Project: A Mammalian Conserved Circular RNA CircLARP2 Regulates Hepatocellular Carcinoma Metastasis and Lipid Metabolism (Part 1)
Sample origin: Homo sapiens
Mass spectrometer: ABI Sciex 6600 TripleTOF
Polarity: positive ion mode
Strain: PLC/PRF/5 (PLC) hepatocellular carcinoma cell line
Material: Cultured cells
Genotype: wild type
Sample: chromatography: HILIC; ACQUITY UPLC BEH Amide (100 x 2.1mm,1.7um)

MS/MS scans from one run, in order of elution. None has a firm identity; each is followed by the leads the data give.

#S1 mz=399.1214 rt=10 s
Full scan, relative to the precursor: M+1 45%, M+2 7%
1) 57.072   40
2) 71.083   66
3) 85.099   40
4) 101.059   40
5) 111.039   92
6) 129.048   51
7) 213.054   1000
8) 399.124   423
Unknown.

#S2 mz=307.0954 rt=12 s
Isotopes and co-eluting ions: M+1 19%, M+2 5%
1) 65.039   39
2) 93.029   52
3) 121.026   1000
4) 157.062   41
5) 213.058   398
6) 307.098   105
The ion is C19H15O4+. This scan alone may not settle the call. Some main peaks are unassigned, so the spectrum may be mixed.

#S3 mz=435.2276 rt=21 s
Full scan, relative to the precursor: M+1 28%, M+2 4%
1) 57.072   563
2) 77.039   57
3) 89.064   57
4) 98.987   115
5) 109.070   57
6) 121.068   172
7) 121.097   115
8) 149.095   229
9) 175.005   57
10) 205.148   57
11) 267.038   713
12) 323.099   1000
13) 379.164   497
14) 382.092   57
Losses from the precursor: C4H8 to 379.164. By mass alone: 77.039 C6H5+.
